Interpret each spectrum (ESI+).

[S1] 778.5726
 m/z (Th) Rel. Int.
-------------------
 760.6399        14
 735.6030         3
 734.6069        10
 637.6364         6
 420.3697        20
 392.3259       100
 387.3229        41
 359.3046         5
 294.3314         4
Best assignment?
The ion is C45H81NO7P+. This scan alone may not settle the call. Elutes at 59.3 min.

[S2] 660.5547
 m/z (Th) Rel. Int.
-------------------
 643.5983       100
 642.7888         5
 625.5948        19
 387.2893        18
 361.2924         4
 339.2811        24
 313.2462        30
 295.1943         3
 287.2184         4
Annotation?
Tentative composition C41H74NO5+. This scan alone may not settle the call. Some main peaks are unassigned, so the spectrum may be mixed. Elutes at 59.3 min.

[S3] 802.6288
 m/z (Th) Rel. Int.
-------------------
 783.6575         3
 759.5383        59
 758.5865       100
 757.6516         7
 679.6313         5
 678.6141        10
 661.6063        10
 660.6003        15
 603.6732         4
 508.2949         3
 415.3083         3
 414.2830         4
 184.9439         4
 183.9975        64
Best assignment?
Tentative composition C45H89NO8P+. Elutes at 59.3 min.
Peaks:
- m/z 678.6141 C39H85NO5P+

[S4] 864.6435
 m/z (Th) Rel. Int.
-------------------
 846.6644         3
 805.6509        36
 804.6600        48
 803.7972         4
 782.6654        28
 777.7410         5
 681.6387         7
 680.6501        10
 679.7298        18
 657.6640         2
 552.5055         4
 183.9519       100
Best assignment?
Tentative composition C50H91NO8P+. This scan alone may not settle the call. Some main peaks are unassigned, so the spectrum may be mixed. Elutes at 59.5 min.

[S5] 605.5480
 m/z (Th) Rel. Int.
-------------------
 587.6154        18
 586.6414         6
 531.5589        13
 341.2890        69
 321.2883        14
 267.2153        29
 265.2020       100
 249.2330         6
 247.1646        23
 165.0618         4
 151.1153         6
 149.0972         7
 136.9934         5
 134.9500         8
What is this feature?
The ion is C39H73O4+. This scan alone may not settle the call. Some main peaks are unassigned, so the spectrum may be mixed. Elutes at 59.6 min.

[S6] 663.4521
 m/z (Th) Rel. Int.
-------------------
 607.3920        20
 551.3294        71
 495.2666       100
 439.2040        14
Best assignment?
Likely Tris(2,4-di-tert-butylphenyl)phosphate, CC(C)(C)c1ccc(OP(=O)(Oc2ccc(C(C)(C)C)cc2C(C)(C)C)Oc2ccc(C(C)(C)C)cc2C(C)(C)C)c(C(C)(C)C)c1 or a close isomer (C42H63O4P, [M+H]+). Class: Organic phosphoric acids and derivatives. Elutes at 59.7 min.
Peaks:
- m/z 439.2040 C26H32O4P+
- m/z 495.2666 C30H40O4P+
- m/z 551.3294 C34H48O4P+
- m/z 607.3920 C38H56O4P+ (C4H8 lost)
Chance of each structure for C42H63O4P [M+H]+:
- Tris(2,4-di-tert-butylphenyl)phosphate, CC(C)(C)c1ccc(OP(=O)(Oc2ccc(C(C)(C)C)cc2C(C)(C)C)Oc2ccc(C(C)(C)C)cc2C(C)(C)C)c(C(C)(C)C)c1, p=0.40
- tris(3,5-ditert-butylphenyl) phosphate, CC(C)(C)c1cc(OP(=O)(Oc2cc(C(C)(C)C)cc(C(C)(C)C)c2)Oc2cc(C(C)(C)C)cc(C(C)(C)C)c2)cc(C(C)(C)C)c1, p=0.04
- something else, p=0.56

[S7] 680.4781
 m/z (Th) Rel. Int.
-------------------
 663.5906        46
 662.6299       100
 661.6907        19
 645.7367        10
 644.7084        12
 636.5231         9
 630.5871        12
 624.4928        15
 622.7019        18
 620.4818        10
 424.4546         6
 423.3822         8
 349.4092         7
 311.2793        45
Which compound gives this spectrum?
Tentative composition C42H67NO4P+. Another ion of the same compound would help confirm this. Elutes at 59.8 min.

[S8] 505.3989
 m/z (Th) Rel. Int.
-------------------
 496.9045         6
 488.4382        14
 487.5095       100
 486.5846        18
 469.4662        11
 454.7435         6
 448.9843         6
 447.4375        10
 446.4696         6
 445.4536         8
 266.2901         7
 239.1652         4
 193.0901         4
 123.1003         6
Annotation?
Tentative composition C30H53N2O4+. This scan alone may not settle the call. Elutes at 59.8 min.

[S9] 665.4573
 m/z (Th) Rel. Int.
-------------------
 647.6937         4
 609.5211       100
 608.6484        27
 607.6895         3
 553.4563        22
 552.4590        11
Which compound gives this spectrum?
Tentative composition C42H64O4P+. The selected precursor is its M+2 isotope peak. Elutes at 59.8 min.

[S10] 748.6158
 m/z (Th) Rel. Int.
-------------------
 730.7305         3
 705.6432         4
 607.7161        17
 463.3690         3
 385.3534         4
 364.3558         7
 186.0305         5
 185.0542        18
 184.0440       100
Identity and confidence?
The ion is C42H87NO7P+. Class: Glycerophospholipids. This scan alone may not settle the call. Elutes at 59.9 min.

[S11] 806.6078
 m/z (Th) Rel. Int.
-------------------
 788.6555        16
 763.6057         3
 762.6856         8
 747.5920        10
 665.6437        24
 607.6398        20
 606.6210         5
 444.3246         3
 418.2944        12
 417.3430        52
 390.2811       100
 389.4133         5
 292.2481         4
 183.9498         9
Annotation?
Tentative composition C47H85NO7P+. Class: Glycerophospholipids. This scan alone may not settle the call. Elutes at 60.0 min.
Peaks:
- m/z 292.2481 C15H34NO4+
- m/z 389.4133 C28H53+
- m/z 390.2811 C27H36NO+
- m/z 418.2944 C25H40NO4+
- m/z 606.6210 C40H80NO2+
- m/z 747.5920 C45H82NO5P+•

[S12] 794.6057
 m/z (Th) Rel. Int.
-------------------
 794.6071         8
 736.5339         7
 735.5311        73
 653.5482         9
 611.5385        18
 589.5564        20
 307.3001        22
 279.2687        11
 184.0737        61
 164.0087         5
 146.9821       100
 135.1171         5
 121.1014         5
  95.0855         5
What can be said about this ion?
Tentatively the lipid PC O-36:2 (C44H86NO7P, [M+Na]+). Elutes at 60.1 min.
Peaks:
- m/z 95.0855 C7H11+
- m/z 121.1014 C9H13+
- m/z 135.1171 C10H15+
- m/z 146.9821 C2H5NaO4P+
- m/z 164.0087 C2H8NNaO4P+
- m/z 279.2687 C19H35O+
- m/z 307.3001 C21H39O+
- m/z 735.5311 C41H77NaO7P+ (C3H9N lost)
- m/z 794.6071 precursor

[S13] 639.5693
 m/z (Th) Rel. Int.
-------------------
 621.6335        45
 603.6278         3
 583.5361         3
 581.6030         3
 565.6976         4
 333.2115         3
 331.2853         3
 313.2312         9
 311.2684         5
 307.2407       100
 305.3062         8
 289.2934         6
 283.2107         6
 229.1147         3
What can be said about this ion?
Tentative composition C43H75O3+. This scan alone may not settle the call. Elutes at 60.1 min.

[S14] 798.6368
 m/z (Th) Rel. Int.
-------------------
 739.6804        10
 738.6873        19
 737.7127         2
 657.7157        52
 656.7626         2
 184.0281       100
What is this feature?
Tentative composition C46H89NO7P+. This scan alone may not settle the call. Elutes at 60.2 min.
Peaks:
- m/z 184.0281 C8H9O3P+•

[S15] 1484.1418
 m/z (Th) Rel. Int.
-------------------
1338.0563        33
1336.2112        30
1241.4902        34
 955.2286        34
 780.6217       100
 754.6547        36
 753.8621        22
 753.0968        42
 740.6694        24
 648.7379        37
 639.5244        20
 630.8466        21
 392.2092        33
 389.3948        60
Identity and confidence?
Tentative composition C84H161N2O14P2+. Another ion of the same compound would help confirm this. Some main peaks are unassigned, so the spectrum may be mixed. Elutes at 60.2 min.

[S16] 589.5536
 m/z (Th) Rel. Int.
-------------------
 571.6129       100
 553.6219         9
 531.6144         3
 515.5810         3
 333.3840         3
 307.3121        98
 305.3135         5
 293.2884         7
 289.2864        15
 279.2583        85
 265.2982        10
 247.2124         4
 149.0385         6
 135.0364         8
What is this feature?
The ion is C39H73O3+. This scan alone may not settle the call. Some main peaks are unassigned, so the spectrum may be mixed. Elutes at 60.3 min.

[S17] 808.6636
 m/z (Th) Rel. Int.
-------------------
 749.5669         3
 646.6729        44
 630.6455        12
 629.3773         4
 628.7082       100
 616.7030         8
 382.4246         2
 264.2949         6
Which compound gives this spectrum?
The ion is C48H90NO8+. This scan alone may not settle the call. Some main peaks are unassigned, so the spectrum may be mixed. Elutes at 60.3 min.

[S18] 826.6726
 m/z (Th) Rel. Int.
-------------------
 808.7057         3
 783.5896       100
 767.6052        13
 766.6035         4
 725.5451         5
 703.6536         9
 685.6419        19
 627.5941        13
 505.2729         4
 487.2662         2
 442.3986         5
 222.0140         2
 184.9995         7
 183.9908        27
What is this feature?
Tentative composition C48H92NO9+. This scan alone may not settle the call. Some main peaks are unassigned, so the spectrum may be mixed. Elutes at 60.3 min.

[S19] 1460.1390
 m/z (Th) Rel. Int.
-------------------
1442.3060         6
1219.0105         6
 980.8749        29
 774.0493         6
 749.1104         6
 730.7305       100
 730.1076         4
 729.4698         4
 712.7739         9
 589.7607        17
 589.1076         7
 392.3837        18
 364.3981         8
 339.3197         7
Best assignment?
Tentative composition C82H161N2O14P2+. Another ion of the same compound would help confirm this. Some main peaks are unassigned, so the spectrum may be mixed. Elutes at 60.3 min.

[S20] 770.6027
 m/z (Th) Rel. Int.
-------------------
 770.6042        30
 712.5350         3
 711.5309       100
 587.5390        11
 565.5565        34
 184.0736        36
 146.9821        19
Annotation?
Tentative composition C42H86NNaO7P+. Class: Glycerophospholipids. Elutes at 60.4 min.
Peaks:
- m/z 146.9821 C2H5NaO4P+
- m/z 565.5565 C37H73O3+
- m/z 711.5309 C39H77NaO7P+ (C3H9N lost)
- m/z 770.6042 precursor

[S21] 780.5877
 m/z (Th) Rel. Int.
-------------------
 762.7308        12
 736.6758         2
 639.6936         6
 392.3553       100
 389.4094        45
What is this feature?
Tentatively the lipid PE 40:3 (C45H84NO8P, [M+H-H2O]+). Elutes at 60.4 min.

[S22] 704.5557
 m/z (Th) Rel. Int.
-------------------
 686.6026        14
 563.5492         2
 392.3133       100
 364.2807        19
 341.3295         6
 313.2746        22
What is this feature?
Tentative composition C39H79NO7P+. This scan alone may not settle the call. Elutes at 60.5 min.

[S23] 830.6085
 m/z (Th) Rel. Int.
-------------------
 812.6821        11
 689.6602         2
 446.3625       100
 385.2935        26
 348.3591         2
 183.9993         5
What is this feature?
The ion is C49H85NO7P+. Class: Glycerophospholipids. This scan alone may not settle the call. Elutes at 60.5 min.
Peaks:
- m/z 446.3625 C28H48NO3+

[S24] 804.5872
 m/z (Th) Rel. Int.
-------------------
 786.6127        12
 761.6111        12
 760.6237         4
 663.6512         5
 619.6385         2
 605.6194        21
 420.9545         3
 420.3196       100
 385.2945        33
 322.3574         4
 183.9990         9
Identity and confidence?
The ion is C47H83NO7P+. This scan alone may not settle the call. Elutes at 60.6 min.

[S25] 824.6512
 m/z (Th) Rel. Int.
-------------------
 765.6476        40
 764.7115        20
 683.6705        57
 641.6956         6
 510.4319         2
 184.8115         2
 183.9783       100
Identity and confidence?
The ion is C48H91NO7P+. This scan alone may not settle the call. Elutes at 60.6 min.

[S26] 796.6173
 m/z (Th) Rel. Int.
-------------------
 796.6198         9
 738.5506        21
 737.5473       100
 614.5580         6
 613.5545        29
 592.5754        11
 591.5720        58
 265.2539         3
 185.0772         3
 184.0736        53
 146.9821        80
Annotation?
Tentative composition C44H88NNaO7P+. Class: Glycerophospholipids. Elutes at 60.7 min.
Peaks:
- m/z 146.9821 C2H5NaO4P+
- m/z 737.5473 C41H79NaO7P+ (C3H9N lost)
- m/z 796.6198 precursor

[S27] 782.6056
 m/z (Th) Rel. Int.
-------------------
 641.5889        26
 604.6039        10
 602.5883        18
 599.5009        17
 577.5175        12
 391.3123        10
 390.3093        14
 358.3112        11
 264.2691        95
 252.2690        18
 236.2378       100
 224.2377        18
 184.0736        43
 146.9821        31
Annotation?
Tentative composition C45H85NO7P+. Elutes at 60.7 min.
Peaks:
- m/z 184.0736 C5H15NO4P+
- m/z 224.2377 C15H30N+
- m/z 236.2378 C16H30N+
- m/z 252.2690 C17H34N+
- m/z 264.2691 C18H34N+
- m/z 358.3112 C24H40NO+
- m/z 577.5175 C37H69O4+
- m/z 602.5883 C40H76NO2+
- m/z 604.6039 C40H78NO2+
- m/z 641.5889 C43H77O3+

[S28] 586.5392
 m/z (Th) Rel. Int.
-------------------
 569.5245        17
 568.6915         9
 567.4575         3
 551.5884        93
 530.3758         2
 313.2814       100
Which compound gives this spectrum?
The ion is C35H72NO5+. This scan alone may not settle the call. Some main peaks are unassigned, so the spectrum may be mixed. Elutes at 60.9 min.

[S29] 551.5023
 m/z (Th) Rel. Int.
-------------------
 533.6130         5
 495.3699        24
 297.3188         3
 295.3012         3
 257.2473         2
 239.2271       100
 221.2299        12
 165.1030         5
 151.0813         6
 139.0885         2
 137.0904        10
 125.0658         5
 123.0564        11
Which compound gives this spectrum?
The ion is C35H67O4+. This scan alone may not settle the call. Some main peaks are unassigned, so the spectrum may be mixed. Elutes at 60.9 min.

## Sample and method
Species: Homo sapiens
Mass spectrometer: LTQ Orbitrap Velos
Preparation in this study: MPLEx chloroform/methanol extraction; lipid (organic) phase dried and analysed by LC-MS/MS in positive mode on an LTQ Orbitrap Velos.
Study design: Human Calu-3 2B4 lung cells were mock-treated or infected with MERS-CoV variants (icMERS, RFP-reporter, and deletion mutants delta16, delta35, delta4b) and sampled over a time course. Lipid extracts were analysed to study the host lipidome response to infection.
Time: 0 hours
Material: Calu-3 2B4 cells
Method: lipidomics, positive mode
Treatment: MERS-CoV delta4b mutant infection
Title: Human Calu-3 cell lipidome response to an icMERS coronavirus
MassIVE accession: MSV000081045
